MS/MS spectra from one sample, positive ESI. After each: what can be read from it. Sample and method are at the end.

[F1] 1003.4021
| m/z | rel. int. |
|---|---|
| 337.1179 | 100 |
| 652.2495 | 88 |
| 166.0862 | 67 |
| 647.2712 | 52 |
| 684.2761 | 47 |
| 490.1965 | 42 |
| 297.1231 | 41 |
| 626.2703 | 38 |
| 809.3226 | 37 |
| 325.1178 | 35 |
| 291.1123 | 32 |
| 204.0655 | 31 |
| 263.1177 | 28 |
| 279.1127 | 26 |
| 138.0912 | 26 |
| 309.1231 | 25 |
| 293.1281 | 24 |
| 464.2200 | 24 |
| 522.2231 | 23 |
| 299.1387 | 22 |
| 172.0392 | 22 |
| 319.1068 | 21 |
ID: Small ions: 138.0912 C8H12NO+. Formula: undetermined. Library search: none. Collision energy 27.5.

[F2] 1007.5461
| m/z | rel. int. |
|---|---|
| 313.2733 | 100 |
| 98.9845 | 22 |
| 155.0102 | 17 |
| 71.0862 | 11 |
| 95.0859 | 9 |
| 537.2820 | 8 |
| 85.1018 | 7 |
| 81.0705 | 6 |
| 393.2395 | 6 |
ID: Small ions: 95.0859 C7H11+, 85.1018 C6H13+, 81.0705 C6H9+. Formula: undetermined. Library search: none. Collision energy 27.5.

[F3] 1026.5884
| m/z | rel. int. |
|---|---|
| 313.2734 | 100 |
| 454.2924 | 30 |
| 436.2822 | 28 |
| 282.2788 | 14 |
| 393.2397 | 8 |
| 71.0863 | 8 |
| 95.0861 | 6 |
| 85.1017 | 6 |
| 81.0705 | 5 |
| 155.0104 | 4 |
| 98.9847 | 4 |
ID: Small ions: 95.0861 C7H11+, 85.1017 C6H13+, 81.0705 C6H9+. Formula: undetermined. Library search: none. Collision energy 27.5.

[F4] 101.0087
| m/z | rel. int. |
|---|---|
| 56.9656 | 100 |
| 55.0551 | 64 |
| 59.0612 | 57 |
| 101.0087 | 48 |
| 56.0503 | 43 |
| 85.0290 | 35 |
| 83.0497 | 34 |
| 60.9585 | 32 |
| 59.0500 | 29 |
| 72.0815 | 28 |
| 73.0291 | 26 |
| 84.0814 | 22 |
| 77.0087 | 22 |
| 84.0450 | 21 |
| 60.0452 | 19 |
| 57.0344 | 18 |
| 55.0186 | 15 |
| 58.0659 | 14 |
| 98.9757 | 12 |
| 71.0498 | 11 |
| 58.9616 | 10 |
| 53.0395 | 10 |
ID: Losses from the precursor: C3H6 to 58.9616. Formula: undetermined. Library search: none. Collision energy 27.5.

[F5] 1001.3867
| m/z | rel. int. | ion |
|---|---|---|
| 627.2447 | 100 |  |
| 204.0655 | 49 | C11H10NO3+ |
| 789.2969 | 46 | C39H49O17+ |
| 659.2710 | 37 |  |
| 303.1340 | 28 | C16H19N2O4+ |
| 172.0394 | 26 | C10H6NO2+ |
| 190.0498 | 25 | C10H8NO3+ |
| 474.1658 | 25 | C26H24N3O6+ |
| 357.1447 | 24 | C19H21N2O5+ |
| 415.1527 | 23 | C24H21N3O4+• |
| 325.1182 | 23 | C18H17N2O4+ |
| 285.1231 | 22 | C16H17N2O3+ |
| 166.0862 | 19 | C9H12NO2+ |
| 432.1553 | 17 | C24H22N3O5+ |
| 243.1123 | 15 |  |
| 414.1437 | 14 | C21H22N2O7+• |
| 136.0756 | 12 | C8H10NO+ |
| 138.0914 | 12 | C8H12NO+ |
| 487.1703 | 12 | C36H23O2+ |
| 821.3193 | 11 | C35H53N2O20+ (C12H8N2 lost) |
| 386.1503 | 11 | C23H20N3O3+ |
| 108.0812 | 10 | C7H10N+ |
ID: Ion C47H61N4O20+, likely [M+H]+ of C47H60N4O20; structure open. Class: Tetrapyrroles and derivatives. Estimated probability 0.89. Collision energy 27.5.
Ranked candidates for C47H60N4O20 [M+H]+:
- COC(=O)C1C(=O)c2c([nH]c(Cc3[nH]c(C=O)c(C)c3CCOC3OC(CO)C(O)C(O)C3O)c2C)C1c1[nH]c(C=C2NC(=O)C(C(O)COC3OC(CO)C(O)C(O)C3O)=C2C)c(C)c1CCC(=O)O (in silico): 0.05
- COC(=O)C1C(=O)c2c([nH]c(Cc3[nH]c(C=O)c(C)c3CCOC3OC(CO)C(O)C(O)C3OC3OC(CO)C(O)C(O)C3O)c2C)C1c1[nH]c(C=C2NC(=O)C(C(O)CO)=C2C)c(C)c1CCC(=O)O (in silico): 0.04
- COC(=O)C1C(=O)c2c([nH]c(Cc3[nH]c(C=O)c(C)c3CCOC3OC(CO)C(O)C(O)C3O)c2C)C1c1[nH]c(C=C2NC(=O)C(C(O)CO)=C2C)c(C)c1CCC(=O)OC1OC(CO)C(O)C(O)C1O (in silico): 0.04
- other: 0.87

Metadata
Source given for the study: Passiflora edulis
Mass spectrometer: Q Exactive
Title: Reference metabolome of Passiflora edulis, several tissues, redundant spectra removed
